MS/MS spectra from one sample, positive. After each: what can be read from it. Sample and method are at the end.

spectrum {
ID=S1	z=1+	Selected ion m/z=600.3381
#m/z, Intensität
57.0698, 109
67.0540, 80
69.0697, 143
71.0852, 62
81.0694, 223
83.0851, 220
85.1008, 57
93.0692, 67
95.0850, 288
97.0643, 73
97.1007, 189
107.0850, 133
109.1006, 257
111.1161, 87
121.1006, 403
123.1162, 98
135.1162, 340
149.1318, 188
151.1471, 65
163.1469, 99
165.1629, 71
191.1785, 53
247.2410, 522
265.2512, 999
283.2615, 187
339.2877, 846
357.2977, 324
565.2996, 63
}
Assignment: Tentatively the lipid SQMG 18:1 (C27H50O11S, [M+NH4]+). RT 10.0 min.
Peak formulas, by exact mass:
- m/z 565.2996 C27H49O10S+ (loss of H2O + NH3)
- m/z 357.2977 C21H41O4+
- m/z 339.2877 C21H39O3+
- m/z 283.2615 C18H35O2+
- m/z 265.2512 C18H33O+
- m/z 247.2410 C18H31+
- m/z 191.1785 C14H23+
- m/z 165.1629 C12H21+
- m/z 163.1469 C12H19+
- m/z 151.1471 C11H19+
- m/z 149.1318 C11H17+
- m/z 135.1162 C10H15+
- m/z 123.1162 C9H15+
- m/z 121.1006 C9H13+
- m/z 111.1161 C8H15+
- m/z 109.1006 C8H13+
- m/z 107.0850 C8H11+
- m/z 97.1007 C7H13+
- m/z 97.0643 C6H9O+
- m/z 95.0850 C7H11+
- m/z 93.0692 C7H9+
- m/z 85.1008 C6H13+
- m/z 83.0851 C6H11+
- m/z 81.0694 C6H9+
- m/z 71.0852 C5H11+
- m/z 69.0697 C5H9+
- m/z 67.0540 C5H7+
- m/z 57.0698 C4H9+

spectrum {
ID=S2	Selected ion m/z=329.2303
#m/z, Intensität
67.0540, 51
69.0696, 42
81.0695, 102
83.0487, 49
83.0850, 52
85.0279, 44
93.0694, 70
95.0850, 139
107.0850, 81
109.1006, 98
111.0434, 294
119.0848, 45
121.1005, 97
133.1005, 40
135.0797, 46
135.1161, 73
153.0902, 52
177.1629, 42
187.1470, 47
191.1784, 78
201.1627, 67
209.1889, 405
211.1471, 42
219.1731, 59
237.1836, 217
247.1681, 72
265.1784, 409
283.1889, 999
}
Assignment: Ion C18H33O5+, likely [M+H]+ of C18H32O5; structure open. RT 10.1 min.
Peak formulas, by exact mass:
- m/z 283.1889 C16H27O4+ (loss of C2H6O)
- m/z 265.1784 C16H25O3+ (loss of C2H8O2)
- m/z 247.1681 C16H23O2+ (loss of C2H10O3)
- m/z 237.1836 C15H25O2+ (loss of C3H8O3)
- m/z 219.1731 C15H23O+
- m/z 211.1471 C16H19+
- m/z 209.1889 C14H25O+
- m/z 201.1627 C15H21+
- m/z 191.1784 C14H23+
- m/z 177.1629 C13H21+
- m/z 153.0902 C9H13O2+
- m/z 135.1161 C10H15+
- m/z 135.0797 C9H11O+
- m/z 133.1005 C10H13+
- m/z 121.1005 C9H13+
- m/z 119.0848 C9H11+
- m/z 111.0434 C6H7O2+
- m/z 109.1006 C8H13+
- m/z 107.0850 C8H11+
- m/z 95.0850 C7H11+
- m/z 93.0694 C7H9+
- m/z 85.0279 C4H5O2+
- m/z 83.0850 C6H11+
- m/z 83.0487 C5H7O+
- m/z 81.0695 C6H9+
- m/z 69.0696 C5H9+
- m/z 67.0540 C5H7+

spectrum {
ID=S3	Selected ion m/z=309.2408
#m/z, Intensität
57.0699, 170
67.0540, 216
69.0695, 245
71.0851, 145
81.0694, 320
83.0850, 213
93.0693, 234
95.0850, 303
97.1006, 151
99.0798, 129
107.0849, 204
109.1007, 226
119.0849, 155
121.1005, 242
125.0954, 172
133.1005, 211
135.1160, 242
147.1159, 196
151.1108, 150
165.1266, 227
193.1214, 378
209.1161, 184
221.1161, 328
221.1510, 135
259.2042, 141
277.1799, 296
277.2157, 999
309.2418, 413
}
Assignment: The ion is C19H33O3+. RT 10.1 min.
Peak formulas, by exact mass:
- m/z 309.2418 C19H33O3+ precursor
- m/z 259.2042 C18H27O+ (loss of CH6O2)
- m/z 209.1161 C12H17O3+
- m/z 193.1214 C12H17O2+
- m/z 165.1266 C11H17O+
- m/z 151.1108 C10H15O+
- m/z 147.1159 C11H15+
- m/z 135.1160 C10H15+
- m/z 133.1005 C10H13+
- m/z 125.0954 C8H13O+
- m/z 121.1005 C9H13+
- m/z 119.0849 C9H11+
- m/z 109.1007 C8H13+
- m/z 107.0849 C8H11+
- m/z 99.0798 C6H11O+
- m/z 97.1006 C7H13+
- m/z 95.0850 C7H11+
- m/z 93.0693 C7H9+
- m/z 83.0850 C6H11+
- m/z 81.0694 C6H9+
- m/z 71.0851 C5H11+
- m/z 69.0695 C5H9+
- m/z 67.0540 C5H7+
- m/z 57.0699 C4H9+

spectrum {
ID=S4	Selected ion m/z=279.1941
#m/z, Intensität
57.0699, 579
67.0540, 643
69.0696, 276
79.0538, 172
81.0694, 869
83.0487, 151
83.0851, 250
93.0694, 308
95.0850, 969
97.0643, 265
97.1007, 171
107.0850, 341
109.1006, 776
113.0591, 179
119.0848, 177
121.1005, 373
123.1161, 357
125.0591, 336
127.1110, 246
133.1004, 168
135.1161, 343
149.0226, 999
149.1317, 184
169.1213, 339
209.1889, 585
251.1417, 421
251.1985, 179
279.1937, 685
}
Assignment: The ion is C17H27O3+. RT 10.2 min.
Peak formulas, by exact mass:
- m/z 279.1937 C17H27O3+ precursor
- m/z 251.1985 C16H27O2+ (loss of CO)
- m/z 209.1889 C14H25O+ (loss of C3H2O2)
- m/z 169.1213 C10H17O2+
- m/z 149.1317 C11H17+
- m/z 135.1161 C10H15+
- m/z 133.1004 C10H13+
- m/z 127.1110 C8H15O+
- m/z 125.0591 C7H9O2+
- m/z 123.1161 C9H15+
- m/z 121.1005 C9H13+
- m/z 119.0848 C9H11+
- m/z 113.0591 C6H9O2+
- m/z 109.1006 C8H13+
- m/z 107.0850 C8H11+
- m/z 97.1007 C7H13+
- m/z 97.0643 C6H9O+
- m/z 95.0850 C7H11+
- m/z 93.0694 C7H9+
- m/z 83.0851 C6H11+
- m/z 83.0487 C5H7O+
- m/z 81.0694 C6H9+
- m/z 79.0538 C6H7+
- m/z 69.0696 C5H9+
- m/z 67.0540 C5H7+
- m/z 57.0699 C4H9+

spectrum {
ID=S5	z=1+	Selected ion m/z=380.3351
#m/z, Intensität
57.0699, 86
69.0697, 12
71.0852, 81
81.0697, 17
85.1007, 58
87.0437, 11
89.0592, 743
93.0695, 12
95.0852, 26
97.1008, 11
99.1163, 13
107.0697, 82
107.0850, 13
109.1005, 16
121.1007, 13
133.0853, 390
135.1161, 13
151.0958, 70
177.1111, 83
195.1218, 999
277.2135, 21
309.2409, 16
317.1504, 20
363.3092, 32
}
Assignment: [M+NH4]+ of C20H42O5; a weak lead is 3,6,9,12-Tetraoxatetracosan-1-ol, CCCCCCCCCCCCOCCOCCOCCOCCO or something close to it. Class: Organooxygen compounds. RT 10.3 min.
Ranked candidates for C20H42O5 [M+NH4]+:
- 3,6,9,12-Tetraoxatetracosan-1-ol, CCCCCCCCCCCCOCCOCCOCCOCCO 0.68
- 2-[2-[2-(2-dodecan-2-yloxyethoxy)ethoxy]ethoxy]ethanol, CCCCCCCCCCC(C)OCCOCCOCCOCCO 0.09
- 2-[2-[2-(2-dodecan-3-yloxyethoxy)ethoxy]ethoxy]ethanol, CCCCCCCCCC(CC)OCCOCCOCCOCCO 0.06
- something else 0.17
Peak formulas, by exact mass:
- m/z 195.1218 C8H19O5+
- m/z 151.0958 C6H15O4+
- m/z 107.0697 C4H11O3+
- m/z 85.1007 C6H13+
- m/z 71.0852 C5H11+
- m/z 57.0699 C4H9+

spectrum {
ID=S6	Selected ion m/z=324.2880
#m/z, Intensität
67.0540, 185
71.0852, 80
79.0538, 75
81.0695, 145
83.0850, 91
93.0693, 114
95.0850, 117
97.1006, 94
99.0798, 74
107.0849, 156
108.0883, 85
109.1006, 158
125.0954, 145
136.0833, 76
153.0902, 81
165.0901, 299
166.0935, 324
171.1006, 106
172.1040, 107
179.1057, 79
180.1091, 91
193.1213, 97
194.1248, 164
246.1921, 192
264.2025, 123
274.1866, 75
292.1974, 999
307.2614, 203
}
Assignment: Ion formula probably C20H38NO2+. Much of the strong signal is not assigned to this ion. RT 10.5 min.

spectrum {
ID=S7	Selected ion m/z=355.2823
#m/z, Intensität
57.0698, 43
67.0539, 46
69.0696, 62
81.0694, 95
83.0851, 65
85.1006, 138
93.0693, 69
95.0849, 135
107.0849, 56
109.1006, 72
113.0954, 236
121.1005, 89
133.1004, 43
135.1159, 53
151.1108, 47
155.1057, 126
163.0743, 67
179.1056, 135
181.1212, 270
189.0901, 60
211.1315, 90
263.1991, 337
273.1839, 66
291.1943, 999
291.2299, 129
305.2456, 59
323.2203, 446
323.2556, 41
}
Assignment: Ion C21H39O4+, likely [M+H]+ of C21H38O4; structure open. Much of the strong signal is not assigned to this ion. RT 10.5 min.

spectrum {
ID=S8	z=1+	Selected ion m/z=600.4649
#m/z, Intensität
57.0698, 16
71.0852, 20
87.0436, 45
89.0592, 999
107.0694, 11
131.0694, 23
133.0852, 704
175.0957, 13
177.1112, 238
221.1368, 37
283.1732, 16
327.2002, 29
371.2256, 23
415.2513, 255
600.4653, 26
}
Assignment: Likely Polidocanol, CCCCCCCCCCCCOCCOCCOCCOCCOCCOCCOCCOCCOCCO or a close isomer (C30H62O10, [M+NH4]+). Class: Organooxygen compounds. RT 10.5 min.
Ranked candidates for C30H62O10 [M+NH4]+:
- Polidocanol, CCCCCCCCCCCCOCCOCCOCCOCCOCCOCCOCCOCCOCCO 0.86
- something else 0.14
Peak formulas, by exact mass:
- m/z 600.4653 C30H66NO10+ precursor
- m/z 415.2513 C18H39O10+
- m/z 177.1112 C8H17O4+
- m/z 133.0852 C6H13O3+
- m/z 89.0592 C4H9O2+
- m/z 87.0436 C4H7O2+

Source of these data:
Source given for the study: environmental samples
Extract: PPL solid-phase extraction
Material: algae extract 45% in marine DOM
Method: laboratory 30
Title: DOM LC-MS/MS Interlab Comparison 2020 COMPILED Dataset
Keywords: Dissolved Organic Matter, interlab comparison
